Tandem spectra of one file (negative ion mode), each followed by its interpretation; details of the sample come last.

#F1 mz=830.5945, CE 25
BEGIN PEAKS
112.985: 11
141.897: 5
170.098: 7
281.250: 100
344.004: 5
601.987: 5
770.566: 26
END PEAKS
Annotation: Main product ions: 281.250 C18H33O2-, 170.098 C12H12N-. C45H85NO10P-; most likely C44H84NO8P as [M+HCOO]-. No structure assigned. Class: Glycerophospholipids. Eluted at 14.4 min.

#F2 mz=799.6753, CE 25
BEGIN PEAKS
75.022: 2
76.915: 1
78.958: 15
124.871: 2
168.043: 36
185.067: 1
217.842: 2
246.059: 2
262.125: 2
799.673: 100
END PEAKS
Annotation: Best ion formula, uncertain: C46H92N2O6P-. This scan alone may not settle the call. Eluted at 14.4 min.

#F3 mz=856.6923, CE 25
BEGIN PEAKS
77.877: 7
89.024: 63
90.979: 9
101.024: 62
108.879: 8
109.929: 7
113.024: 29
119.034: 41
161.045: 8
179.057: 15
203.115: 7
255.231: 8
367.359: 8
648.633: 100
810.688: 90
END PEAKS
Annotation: Assigned ions: 648.633 C42H82NO3-, 179.057 C6H11O6-, 161.045 C6H9O5-. The ion is C49H94NO10-. Eluted at 14.4 min.

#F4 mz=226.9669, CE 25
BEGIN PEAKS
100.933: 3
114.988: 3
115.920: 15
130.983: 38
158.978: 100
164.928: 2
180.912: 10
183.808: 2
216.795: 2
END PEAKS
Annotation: Reads as inorganic or metal-containing ion. Eluted at 14.4 min.

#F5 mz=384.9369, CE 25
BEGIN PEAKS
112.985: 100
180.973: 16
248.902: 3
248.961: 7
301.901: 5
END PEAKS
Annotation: Reads as salt cluster ion (C6O6F9Na2-). Eluted at 14.5 min.

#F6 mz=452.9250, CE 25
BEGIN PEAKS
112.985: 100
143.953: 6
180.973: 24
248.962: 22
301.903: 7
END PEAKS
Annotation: Reads as inorganic or metal-containing ion. Eluted at 14.5 min.

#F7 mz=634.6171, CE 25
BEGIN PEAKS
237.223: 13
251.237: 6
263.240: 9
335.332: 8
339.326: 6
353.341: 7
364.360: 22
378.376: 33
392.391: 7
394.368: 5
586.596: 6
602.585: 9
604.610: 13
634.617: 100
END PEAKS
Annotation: Peaks explained: 378.376 C25H48NO-, 364.360 C24H46NO-. C41H80NO3-; most likely C41H81NO3 as [M-H]-. No structure assigned. Class: Sphingolipids. Eluted at 14.5 min.

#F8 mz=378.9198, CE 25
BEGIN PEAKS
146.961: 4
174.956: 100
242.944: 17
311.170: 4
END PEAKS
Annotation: Reads as inorganic or metal-containing ion. Eluted at 14.5 min.

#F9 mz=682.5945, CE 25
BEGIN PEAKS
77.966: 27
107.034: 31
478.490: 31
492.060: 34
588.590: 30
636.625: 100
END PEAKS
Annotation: Best ion formula, uncertain: C42H81ClNO3-. This ion alone may not settle the call. Some main peaks are unassigned, so the spectrum may be mixed. Eluted at 14.5 min.

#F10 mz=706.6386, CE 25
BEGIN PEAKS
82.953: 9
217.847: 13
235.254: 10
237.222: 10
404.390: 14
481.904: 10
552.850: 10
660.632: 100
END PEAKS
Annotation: Best ion formula, uncertain: C44H84NO5-. Eluted at 14.5 min.

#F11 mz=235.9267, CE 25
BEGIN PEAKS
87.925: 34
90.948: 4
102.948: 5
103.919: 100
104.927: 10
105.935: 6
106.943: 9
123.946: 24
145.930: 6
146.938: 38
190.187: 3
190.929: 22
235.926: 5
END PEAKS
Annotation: Reads as inorganic or metal-containing ion. Eluted at 14.5 min.

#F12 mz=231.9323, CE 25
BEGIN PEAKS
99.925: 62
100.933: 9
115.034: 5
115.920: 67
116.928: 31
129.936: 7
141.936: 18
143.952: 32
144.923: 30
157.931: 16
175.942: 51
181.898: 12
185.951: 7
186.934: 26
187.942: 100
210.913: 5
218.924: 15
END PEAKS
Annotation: Reads as inorganic or metal-containing ion. Eluted at 14.5 min.

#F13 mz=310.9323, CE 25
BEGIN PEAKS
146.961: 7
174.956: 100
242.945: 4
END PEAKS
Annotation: Reads as inorganic or metal-containing ion. Eluted at 14.5 min.

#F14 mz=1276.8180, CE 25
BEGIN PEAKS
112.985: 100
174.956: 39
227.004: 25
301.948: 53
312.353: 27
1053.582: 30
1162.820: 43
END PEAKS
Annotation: Best ion formula, uncertain: C64H119NNaO22-. This ion alone may not settle the call. Eluted at 14.5 min.

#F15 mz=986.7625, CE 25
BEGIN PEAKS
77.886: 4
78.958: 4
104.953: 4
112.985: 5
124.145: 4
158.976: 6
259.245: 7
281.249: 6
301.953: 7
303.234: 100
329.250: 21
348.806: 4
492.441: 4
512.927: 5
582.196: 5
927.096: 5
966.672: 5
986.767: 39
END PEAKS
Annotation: C59H105NO8P-; most likely C59H106NO8P as [M-H]-. No structure assigned. This scan alone may not settle the call. Eluted at 14.5 min.
Candidates for C59H106NO8P [M-H]-, with the chance of each: CCC=CCC=CCC=CCC=CCCCCCCC(=O)OC(COC=CCCCCCCCCC=CCCCCCC)COP(=O)(O)OCCNC(=O)CCCCCCCCCCCCCCC (0.15) | CCC=CCC=CCC=CCC=CCCCCCCC(=O)OC(COC=CCCCCCCCCCCCCCC)COP(=O)(O)OCCNC(=O)CCCCCCCC=CCCCCCCCC (0.08) | not listed (0.77)

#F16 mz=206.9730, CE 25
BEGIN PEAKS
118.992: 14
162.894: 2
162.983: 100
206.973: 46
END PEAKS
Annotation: Reads as inorganic or metal-containing ion. Eluted at 14.5 min.

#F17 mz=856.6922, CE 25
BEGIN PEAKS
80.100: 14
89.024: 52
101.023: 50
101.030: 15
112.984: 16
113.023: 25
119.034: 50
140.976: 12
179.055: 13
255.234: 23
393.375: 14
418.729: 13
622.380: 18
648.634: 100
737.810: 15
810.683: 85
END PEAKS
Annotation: The ion is C49H94NO10-. Eluted at 14.5 min.

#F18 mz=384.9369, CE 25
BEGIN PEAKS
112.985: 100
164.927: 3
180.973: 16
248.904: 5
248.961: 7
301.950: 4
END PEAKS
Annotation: Reads as salt cluster ion (C6O6F9Na2-). Eluted at 14.6 min.

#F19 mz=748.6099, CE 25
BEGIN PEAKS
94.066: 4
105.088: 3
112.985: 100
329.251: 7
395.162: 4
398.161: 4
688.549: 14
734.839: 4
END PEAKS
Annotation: The ion is C43H81F3NO5-. This ion alone may not settle the call. Eluted at 14.6 min.

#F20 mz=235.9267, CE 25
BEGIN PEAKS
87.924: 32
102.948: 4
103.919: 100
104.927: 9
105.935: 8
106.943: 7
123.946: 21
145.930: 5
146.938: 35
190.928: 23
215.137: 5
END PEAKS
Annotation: Reads as inorganic or metal-containing ion. Eluted at 14.6 min.

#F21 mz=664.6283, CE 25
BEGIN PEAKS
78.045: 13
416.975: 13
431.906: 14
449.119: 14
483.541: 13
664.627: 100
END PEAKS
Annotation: Reads as inorganic or metal-containing ion. Eluted at 14.6 min.

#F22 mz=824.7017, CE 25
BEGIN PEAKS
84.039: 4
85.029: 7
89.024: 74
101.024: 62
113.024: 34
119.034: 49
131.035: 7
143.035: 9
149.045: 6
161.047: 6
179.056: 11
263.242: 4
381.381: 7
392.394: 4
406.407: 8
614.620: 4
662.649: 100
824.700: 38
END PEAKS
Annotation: C49H94NO8-; most likely C49H95NO8 as [M-H]-. No structure assigned. Eluted at 14.6 min.

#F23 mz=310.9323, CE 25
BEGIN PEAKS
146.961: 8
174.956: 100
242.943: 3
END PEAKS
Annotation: Reads as inorganic or metal-containing ion. Eluted at 14.6 min.

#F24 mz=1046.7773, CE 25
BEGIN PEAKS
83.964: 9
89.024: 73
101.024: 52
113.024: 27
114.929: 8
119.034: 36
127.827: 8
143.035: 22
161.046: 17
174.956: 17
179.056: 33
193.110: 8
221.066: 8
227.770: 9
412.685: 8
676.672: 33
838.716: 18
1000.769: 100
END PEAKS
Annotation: Best ion formula, uncertain: C57H108NO15-. This ion alone may not settle the call. Eluted at 14.6 min.

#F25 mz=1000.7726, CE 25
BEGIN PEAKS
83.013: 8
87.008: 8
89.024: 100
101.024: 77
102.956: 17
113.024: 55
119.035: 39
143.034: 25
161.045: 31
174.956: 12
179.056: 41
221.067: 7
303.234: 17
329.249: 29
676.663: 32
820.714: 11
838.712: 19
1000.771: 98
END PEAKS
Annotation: The ion is C56H106NO13-. Eluted at 14.6 min.

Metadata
Organism or sample type: Homo sapiens
Mass spectrometer: ABI Sciex 6600 TripleTOF
Preparation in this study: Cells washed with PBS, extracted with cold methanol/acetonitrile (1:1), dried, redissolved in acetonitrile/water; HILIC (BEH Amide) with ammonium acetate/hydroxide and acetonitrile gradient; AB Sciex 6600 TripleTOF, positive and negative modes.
Material: Cultured cells
Strain: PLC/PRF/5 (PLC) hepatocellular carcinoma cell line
Genotype: wild type
This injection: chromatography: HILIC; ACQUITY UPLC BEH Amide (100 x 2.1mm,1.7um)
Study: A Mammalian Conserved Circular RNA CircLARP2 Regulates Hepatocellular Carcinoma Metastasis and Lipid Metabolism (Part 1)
